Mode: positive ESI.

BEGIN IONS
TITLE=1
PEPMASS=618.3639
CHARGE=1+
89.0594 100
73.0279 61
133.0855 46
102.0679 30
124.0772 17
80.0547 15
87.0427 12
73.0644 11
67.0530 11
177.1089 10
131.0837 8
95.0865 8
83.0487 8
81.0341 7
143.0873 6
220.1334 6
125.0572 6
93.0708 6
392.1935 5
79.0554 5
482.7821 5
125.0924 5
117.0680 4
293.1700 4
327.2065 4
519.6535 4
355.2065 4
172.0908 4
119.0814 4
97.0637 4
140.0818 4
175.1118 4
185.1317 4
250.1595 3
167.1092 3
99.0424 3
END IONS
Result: Unassigned. tR 717 s.

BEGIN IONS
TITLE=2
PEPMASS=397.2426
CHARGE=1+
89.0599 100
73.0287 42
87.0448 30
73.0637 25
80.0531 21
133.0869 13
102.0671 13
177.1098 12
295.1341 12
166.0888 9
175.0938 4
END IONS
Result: Unknown. tR 711 s.

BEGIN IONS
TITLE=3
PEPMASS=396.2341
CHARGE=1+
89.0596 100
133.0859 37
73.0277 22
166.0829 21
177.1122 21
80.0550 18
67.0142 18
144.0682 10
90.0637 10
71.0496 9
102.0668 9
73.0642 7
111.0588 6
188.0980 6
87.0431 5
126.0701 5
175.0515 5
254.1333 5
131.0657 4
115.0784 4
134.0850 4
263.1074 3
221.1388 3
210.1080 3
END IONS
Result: Not annotated. tR 694 s.

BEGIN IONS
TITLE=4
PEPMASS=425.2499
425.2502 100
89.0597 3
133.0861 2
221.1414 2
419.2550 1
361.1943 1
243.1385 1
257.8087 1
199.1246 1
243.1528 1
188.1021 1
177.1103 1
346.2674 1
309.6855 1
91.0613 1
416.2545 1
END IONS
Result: Not annotated. tR 703 s.

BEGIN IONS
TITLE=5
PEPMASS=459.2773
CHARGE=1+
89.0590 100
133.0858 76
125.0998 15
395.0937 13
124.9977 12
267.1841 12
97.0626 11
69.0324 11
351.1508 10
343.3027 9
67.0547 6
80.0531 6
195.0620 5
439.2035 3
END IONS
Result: Likely decaethylene glycol, OCCOCCOCCOCCOCCOCCOCCOCCOCCOCCO (C20H42O11, [M+H]+). Likely class: Organooxygen compounds. Confidence 0.77. tR 696 s.
Structure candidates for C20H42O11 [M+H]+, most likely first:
  decaethylene glycol, OCCOCCOCCOCCOCCOCCOCCOCCOCCOCCO 77%
  not listed 23%
Assigned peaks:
  67.0547 = C5H7+
  69.0324 = C4H5O+
  89.0590 = C4H9O2+
  133.0858 = C6H13O3+

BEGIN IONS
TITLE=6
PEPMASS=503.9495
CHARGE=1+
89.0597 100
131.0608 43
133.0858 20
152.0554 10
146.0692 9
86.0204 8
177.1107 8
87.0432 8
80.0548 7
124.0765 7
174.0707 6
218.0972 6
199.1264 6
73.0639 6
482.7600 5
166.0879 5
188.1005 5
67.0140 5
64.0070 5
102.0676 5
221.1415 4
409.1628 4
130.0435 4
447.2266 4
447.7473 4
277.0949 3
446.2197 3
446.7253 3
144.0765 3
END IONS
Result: No annotation. tR 728 s.

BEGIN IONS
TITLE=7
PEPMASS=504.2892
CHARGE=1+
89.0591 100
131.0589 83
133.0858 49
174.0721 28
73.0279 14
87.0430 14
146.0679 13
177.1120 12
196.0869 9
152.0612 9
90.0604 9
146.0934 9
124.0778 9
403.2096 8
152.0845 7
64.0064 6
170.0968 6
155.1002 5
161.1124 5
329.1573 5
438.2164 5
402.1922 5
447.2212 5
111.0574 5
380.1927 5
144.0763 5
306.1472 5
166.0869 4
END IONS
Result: Unassigned. tR 729 s.

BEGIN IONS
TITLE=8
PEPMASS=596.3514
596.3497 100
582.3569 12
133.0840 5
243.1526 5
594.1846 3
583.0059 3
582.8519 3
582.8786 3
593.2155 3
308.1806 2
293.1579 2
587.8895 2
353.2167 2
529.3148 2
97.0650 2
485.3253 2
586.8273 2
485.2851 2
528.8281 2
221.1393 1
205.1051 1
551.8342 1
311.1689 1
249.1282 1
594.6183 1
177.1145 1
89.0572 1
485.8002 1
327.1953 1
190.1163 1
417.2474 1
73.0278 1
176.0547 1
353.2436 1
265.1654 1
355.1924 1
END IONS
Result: Unassigned. tR 712 s.

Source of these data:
Organism or sample type: Mus musculus
Instrument: 6545 Q-TOF LC/MS
Study design: Bronchoalveolar lavage fluid from mice with or without induced acute respiratory distress syndrome (ARDS) was profiled by untargeted LC-MS/MS. ARDS mice received sham, LPS, or engineered extracellular vesicles (IL4 or IL10) treatments, compared with healthy controls.
Sample: health: ARDS; extract: chloroform-methanol-water (1:3:1); treatment: ARDS, engineered EVs (IL10); material: bronchoalveolar lavage fluid; latitude and longitude as deposited: 40.00 N, 83.02 W
Study: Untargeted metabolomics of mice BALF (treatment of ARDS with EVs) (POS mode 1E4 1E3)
